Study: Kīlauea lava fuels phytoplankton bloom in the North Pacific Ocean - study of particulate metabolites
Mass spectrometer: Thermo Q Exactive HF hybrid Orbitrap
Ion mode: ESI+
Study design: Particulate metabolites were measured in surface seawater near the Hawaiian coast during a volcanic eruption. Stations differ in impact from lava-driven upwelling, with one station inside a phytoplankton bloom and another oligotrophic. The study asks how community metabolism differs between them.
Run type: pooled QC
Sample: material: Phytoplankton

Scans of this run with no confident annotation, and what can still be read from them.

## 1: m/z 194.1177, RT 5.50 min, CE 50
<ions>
  <pt peak_mz="58.0659" I="234" ann="C3H8N+"/>
  <pt peak_mz="107.0495" I="71" ann="C7H7O+ (loss of C4H9NO)"/>
  <pt peak_mz="135.0441" I="1000" ann="C8H7O2+ (loss of C3H9N)"/>
  <pt peak_mz="194.1176" I="215" ann="C11H16NO2+ precursor"/>
</ions>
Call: [M]+ of C11H16NO2; best candidate, uncertain: (4-carboxyphenyl)methyl-trimethylazanium, C[N+](C)(C)Cc1ccc(C(=O)O)cc1. (p = 0.58).
Structure candidates for C11H16NO2 [M]+, most likely first: (4-carboxyphenyl)methyl-trimethylazanium, C[N+](C)(C)Cc1ccc(C(=O)O)cc1: 0.58 | (3-carboxyphenyl)methyl-trimethylazanium, C[N+](C)(C)Cc1cccc(C(=O)O)c1: 0.06 | none of these: 0.36

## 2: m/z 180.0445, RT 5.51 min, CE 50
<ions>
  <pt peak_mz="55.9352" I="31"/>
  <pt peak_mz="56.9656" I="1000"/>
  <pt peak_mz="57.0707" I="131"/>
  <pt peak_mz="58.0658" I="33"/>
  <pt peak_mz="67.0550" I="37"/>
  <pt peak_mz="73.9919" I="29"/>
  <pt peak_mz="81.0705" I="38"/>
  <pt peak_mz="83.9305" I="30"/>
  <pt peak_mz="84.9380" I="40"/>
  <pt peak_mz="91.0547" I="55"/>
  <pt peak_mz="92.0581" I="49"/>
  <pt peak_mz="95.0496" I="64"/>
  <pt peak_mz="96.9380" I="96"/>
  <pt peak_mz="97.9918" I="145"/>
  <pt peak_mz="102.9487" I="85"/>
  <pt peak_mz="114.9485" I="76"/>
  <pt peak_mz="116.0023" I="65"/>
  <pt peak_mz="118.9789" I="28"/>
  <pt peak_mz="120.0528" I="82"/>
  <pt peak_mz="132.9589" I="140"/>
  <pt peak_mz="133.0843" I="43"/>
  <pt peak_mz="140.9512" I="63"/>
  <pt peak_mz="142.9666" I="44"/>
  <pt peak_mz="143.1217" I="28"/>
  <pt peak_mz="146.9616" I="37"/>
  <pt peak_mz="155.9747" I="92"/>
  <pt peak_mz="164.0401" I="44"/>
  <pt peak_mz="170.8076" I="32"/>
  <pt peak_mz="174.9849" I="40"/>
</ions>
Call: No confident formula. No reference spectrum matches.

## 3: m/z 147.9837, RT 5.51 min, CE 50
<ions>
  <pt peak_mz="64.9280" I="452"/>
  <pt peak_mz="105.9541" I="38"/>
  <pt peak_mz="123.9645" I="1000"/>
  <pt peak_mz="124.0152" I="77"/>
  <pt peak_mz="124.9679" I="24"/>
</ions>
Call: Reads as inorganic or metal-containing ion. (p = 0.80) The spectrum may be mixed.
